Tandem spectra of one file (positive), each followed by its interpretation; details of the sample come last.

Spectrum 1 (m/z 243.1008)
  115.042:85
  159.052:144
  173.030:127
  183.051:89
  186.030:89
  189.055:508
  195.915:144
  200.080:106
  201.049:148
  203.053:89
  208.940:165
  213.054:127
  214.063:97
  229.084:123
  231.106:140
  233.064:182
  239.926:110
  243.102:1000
Tentative composition C15H15O3+. Retention 382 s.

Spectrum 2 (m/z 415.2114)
  91.058:40
  119.085:1000 C9H11+
  120.092:82
  129.056:60
  132.131:44
  135.080:266 C9H11O+
  244.069:41
  254.053:37
  259.101:54
  281.076:40
  281.141:113
  290.923:40
  327.018:37
  386.892:56
  388.945:45
  401.104:56
  402.104:40
  415.217:194
Likely formula C24H30O6 ([M+H]+, ion C24H31O6+). Confidence 0.82. Retention 367 s.

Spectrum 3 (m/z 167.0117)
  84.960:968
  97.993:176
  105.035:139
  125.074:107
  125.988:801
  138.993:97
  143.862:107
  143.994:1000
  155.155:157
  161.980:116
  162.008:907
Reads as calcium adduct ion (CaC5H7N2O2+). This scan alone may not settle the call. Confidence 0.83. Retention 383 s.

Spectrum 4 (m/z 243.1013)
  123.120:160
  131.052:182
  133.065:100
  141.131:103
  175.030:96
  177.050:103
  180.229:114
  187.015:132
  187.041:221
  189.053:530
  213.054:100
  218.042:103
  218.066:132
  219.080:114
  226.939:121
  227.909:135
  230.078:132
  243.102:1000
Tentative composition C15H15O3+. Much of the strong signal is not assigned to this ion. Retention 376 s.

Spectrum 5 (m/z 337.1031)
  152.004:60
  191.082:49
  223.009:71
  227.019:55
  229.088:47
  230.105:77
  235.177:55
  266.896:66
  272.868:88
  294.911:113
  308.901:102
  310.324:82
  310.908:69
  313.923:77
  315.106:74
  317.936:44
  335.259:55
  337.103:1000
Tentative composition C18H18NaO5+. This ion alone may not settle the call. Retention 376 s.

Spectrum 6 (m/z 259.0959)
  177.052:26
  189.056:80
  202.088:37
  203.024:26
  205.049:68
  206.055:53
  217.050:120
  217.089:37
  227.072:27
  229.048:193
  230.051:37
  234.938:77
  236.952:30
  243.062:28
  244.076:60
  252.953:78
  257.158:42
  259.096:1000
Likely formula C15H14O4 ([M+H]+, ion C15H15O4+). Retention 359 s.

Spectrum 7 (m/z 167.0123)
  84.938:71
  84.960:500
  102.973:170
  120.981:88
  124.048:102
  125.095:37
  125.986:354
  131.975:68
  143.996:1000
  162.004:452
Reads as inorganic or metal-containing ion. Confidence 0.80. Retention 382 s.

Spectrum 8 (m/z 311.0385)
  83.021:64
  140.030:67 C7H4F2N+ loss of C7H6ClNO2
  141.015:219
  158.041:1000
  214.936:75
  228.887:72
  236.995:77
  248.933:80
  251.066:112
  257.067:83
  260.025:64 C14H8ClFNO+ loss of H2FNO
  266.068:93
  278.946:99
  291.826:85
  294.916:88
  308.842:69
  309.130:77
  309.179:69
Tentatively Diflubenzuron, O=C(NC(=O)c1c(F)cccc1F)Nc1ccc(Cl)cc1 (C14H9ClF2N2O2, [M+H]+). Class: Benzene and substituted derivatives. Confidence 0.61. Retention 371 s.
Chance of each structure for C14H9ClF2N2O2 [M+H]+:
Diflubenzuron, O=C(NC(=O)c1c(F)cccc1F)Nc1ccc(Cl)cc1: 61%
N-[(4-chlorophenyl)carbamoyl]-2,4-difluorobenzamide, O=C(NC(=O)c1ccc(F)cc1F)Nc1ccc(Cl)cc1: 6%
N-[(4-chlorophenyl)carbamoyl]-2,5-difluorobenzamide, O=C(NC(=O)c1cc(F)ccc1F)Nc1ccc(Cl)cc1: 4%
not listed: 29%

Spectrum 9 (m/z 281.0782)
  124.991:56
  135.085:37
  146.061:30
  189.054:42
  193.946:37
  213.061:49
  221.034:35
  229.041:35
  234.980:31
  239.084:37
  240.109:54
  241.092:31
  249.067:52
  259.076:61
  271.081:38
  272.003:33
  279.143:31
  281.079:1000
Ion formula C15H14NaO4+; adduct and structure open. This ion alone may not settle the call. Retention 366 s.

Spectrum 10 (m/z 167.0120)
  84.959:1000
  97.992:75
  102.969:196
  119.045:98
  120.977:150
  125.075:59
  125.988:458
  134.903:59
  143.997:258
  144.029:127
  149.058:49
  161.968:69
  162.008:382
Reads as inorganic or metal-containing ion. Confidence 0.80. Retention 355 s.

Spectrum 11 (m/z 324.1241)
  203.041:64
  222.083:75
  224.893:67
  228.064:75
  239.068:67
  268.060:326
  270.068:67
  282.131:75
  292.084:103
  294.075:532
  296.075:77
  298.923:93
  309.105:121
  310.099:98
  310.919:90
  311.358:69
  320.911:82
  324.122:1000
Tentative composition C19H18NO4+. Retention 395 s.

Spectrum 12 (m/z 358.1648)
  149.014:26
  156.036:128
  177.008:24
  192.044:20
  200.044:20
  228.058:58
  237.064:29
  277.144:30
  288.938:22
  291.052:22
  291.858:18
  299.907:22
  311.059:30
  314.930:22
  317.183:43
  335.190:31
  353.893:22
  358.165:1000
Tentative composition C20H24NO5+. This scan alone may not settle the call. Retention 375 s.

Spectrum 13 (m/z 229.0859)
  141.068:19
  145.102:18 C11H13+ loss of C3O3
  147.046:15
  158.074:15
  159.044:69 C10H7O2+ loss of C4H6O
  160.083:19
  168.061:21
  175.039:218 C10H7O3+ loss of C4H6
  176.041:52
  185.058:37 C12H9O2+ loss of C2H4O
  186.956:16
  186.993:20
  187.038:81 C11H7O3+ loss of C3H6
  187.083:33
  209.944:21
  213.057:48
  214.061:74
  229.086:1000 precursor
Ion formula C14H13O3+; adduct and structure open. This scan alone may not settle the call. Confidence 0.97. Retention 359 s.

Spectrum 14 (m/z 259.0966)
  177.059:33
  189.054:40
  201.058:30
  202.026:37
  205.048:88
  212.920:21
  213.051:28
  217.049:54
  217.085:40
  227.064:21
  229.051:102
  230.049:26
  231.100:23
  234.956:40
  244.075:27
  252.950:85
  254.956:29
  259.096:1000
Ion formula C15H15O4+; adduct and structure open. Retention 382 s.

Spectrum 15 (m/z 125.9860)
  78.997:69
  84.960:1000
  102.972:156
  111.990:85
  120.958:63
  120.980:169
Reads as calcium adduct ion (CaC3H4NO2+). Confidence 0.65. Retention 350 s.

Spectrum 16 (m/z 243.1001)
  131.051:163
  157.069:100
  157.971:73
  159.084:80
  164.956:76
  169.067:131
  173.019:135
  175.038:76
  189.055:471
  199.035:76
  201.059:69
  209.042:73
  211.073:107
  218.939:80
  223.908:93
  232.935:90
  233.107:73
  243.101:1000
Ion formula C15H15O3+; adduct and structure open. This scan alone may not settle the call. Retention 372 s.

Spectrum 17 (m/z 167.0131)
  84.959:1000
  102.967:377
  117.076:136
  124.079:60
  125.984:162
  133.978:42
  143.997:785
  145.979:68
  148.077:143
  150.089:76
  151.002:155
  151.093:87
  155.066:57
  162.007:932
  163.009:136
Reads as calcium adduct ion (CaC5H7N2O2+). Confidence 0.86. Retention 357 s.

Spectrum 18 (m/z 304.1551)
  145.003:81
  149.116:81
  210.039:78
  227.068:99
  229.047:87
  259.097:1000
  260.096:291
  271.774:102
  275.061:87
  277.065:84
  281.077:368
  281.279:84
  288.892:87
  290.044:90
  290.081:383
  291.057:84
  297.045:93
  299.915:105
Tentative composition C17H22NO4+. This scan alone may not settle the call. Much of the strong signal is not assigned to this ion. Retention 347 s.

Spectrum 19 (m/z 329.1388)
  85.064:207 C5H9O+
  149.060:180 C9H9O2+ loss of C10H12O3
  171.075:101
  175.042:128
  176.047:70
  184.976:75
  199.040:95 C12H7O3+ loss of C7H14O2
  217.087:172 C13H13O3+ loss of C6H8O2
  227.070:520 C14H11O3+ loss of C5H10O2
  228.074:122
  229.056:87
  239.068:132 C15H11O3+ loss of C4H10O2
  245.079:1000 C14H13O4+ loss of C5H8O
  246.084:213
  259.097:106 C15H15O4+ loss of C4H6O
  265.901:77
  327.162:468
  329.136:542 precursor
Likely formula C19H20O5 ([M+H]+, ion C19H21O5+). Class: Coumarins and derivatives. Confidence 0.83. Retention 355 s.

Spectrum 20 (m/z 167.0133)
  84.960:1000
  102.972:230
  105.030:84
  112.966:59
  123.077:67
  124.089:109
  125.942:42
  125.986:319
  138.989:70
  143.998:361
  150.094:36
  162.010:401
Reads as inorganic or metal-containing ion. Confidence 0.80. Retention 388 s.

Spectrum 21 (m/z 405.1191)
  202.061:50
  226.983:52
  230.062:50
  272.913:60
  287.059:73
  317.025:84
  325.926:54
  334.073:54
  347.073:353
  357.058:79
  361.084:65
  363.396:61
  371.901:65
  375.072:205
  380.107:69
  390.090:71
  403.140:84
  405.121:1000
Likely formula C20H20O9 ([M+H]+, ion C20H21O9+). Retention 358 s.

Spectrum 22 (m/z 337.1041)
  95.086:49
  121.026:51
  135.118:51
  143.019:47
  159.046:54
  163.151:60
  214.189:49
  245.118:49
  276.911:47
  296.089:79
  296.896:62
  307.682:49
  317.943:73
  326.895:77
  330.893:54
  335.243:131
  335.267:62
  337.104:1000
Small ions: 135.118 C10H15+, 95.086 C7H11+. Retention 373 s.

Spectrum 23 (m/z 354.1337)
  176.882:20
  211.932:22
  216.907:21
  284.056:131 C15H10NO5+ loss of C5H10
  288.929:39
  294.851:21
  296.055:41 C16H10NO5+ loss of C4H10
  298.071:46 C16H12NO5+ loss of C4H8
  307.084:25
  308.915:21
  309.060:31
  310.078:21
  322.107:48 C19H16NO4+ loss of CH4O
  324.084:108 C18H14NO5+ loss of C2H6
  325.092:29
  338.102:44 C19H16NO5+ loss of CH4
  339.112:51
  354.133:1000 precursor
Tentative composition C20H20NO5+. Confidence 0.87. Retention 396 s.

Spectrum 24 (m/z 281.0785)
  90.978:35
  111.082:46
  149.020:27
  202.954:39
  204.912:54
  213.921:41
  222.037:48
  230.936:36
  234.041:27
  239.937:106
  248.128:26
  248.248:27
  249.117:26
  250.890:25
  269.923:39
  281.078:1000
Ion formula C15H14NaO4+; adduct and structure open. This ion alone may not settle the call. Retention 368 s.

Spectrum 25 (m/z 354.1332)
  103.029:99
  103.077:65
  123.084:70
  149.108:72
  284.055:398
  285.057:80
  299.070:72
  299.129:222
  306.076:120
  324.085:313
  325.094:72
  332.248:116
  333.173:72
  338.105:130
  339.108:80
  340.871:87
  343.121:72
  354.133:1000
Tentative composition C20H20NO5+. Retention 397 s.

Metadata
Organism or sample type: Citrus sinensis
Acquired on: maXis 4G
Preparation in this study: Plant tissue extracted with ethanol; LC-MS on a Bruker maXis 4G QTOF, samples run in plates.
Sample metadata: material: Leaf; health: Non-Survivor; hlb disease rating: 1; genotype: rootstock: Sour Orange; strain: Parson Brown
Title: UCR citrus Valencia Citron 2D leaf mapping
